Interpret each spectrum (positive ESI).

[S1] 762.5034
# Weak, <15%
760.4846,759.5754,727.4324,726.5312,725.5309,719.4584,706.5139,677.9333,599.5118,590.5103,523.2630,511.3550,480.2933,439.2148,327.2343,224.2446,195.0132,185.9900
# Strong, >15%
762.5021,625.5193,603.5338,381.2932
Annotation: Likely the lipid PE 36:4 (C41H74NO8P, [M+Na]+). Retention 12.1 min.

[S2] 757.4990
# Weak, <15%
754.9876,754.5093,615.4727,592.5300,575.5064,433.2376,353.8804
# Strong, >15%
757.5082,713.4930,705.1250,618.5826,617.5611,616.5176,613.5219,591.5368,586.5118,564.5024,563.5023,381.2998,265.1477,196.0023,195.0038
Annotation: Tentative composition C39H75NaO10P+. Retention 12.1 min.

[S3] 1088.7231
# Weak, <15%
1076.9261,1025.9808,1000.0468,940.9617,923.2932,922.0195,885.0737,668.6597,668.6299,652.6444,635.7827,564.6498,551.5068,537.4901,536.6152,535.4619,535.0620,327.2909,313.2409,261.0289
# Strong, >15%
667.6390,666.6360 [C42H84NO4+]
Annotation: Tentative composition C54H107NO18P+. Retention 12.2 min.
Possible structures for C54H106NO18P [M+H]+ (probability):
29% MIPC t18:0/24:0, CCCCCCCCCCCCCCCCCCCCCCC(O)C(=O)NC(COP(=O)(O)OC1C(O)C(O)C(O)C(O)C1OC1OC(CO)C(O)C(O)C1O)C(O)C(O)CCCCCCCCCCCCCC
14% MIPC t20:0/22:0, CCCCCCCCCCCCCCCCCCCCC(O)C(=O)NC(COP(=O)(O)OC1C(O)C(O)C(O)C(O)C1OC1OC(CO)C(O)C(O)C1O)C(O)C(O)CCCCCCCCCCCCCCCC
57% not listed

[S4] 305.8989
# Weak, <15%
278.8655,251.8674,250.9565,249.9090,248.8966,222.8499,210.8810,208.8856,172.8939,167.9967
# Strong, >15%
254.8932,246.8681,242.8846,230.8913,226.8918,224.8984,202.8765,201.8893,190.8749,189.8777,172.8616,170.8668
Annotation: Reads as inorganic or metal-containing ion. Retention 12.3 min.

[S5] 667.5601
# Weak, <15%
665.4526,664.6653,619.4735,508.4058,507.5001,503.1046,485.3835 [C28H53O6+ (loss of C11H22N2)],397.3192,367.2872,353.2957 [C24H37N2+],340.9945,333.2831,306.2872,305.2910,235.2089,231.2015
# Strong, >15%
667.5578 [C39H75N2O6+ (precursor)],370.3123,369.3122 [C21H41N2O3+],352.2878 [C24H36N2+•],351.3005 [C21H39N2O2+],237.2178
Annotation: Ion C39H75N2O6+, likely [M+H]+ of C39H74N2O6; structure open. This scan alone may not settle the call. Retention 12.0 min.

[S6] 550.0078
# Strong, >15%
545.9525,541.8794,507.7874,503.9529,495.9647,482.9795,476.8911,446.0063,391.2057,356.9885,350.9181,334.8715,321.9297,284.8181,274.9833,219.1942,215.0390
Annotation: Reads as inorganic or metal-containing ion. Retention 13.2 min.

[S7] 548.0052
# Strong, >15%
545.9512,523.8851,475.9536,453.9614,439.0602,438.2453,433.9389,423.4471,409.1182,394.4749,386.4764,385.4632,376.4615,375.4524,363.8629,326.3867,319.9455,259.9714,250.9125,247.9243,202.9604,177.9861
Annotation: Reads as inorganic or metal-containing ion. Retention 12.4 min.

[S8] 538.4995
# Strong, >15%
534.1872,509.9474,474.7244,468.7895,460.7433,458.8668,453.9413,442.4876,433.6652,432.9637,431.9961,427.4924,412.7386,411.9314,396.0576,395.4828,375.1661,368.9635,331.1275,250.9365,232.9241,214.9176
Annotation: Reads as inorganic or metal-containing ion. Retention 12.3 min.

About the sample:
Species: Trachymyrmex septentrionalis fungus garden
Acquired on: maXis
Run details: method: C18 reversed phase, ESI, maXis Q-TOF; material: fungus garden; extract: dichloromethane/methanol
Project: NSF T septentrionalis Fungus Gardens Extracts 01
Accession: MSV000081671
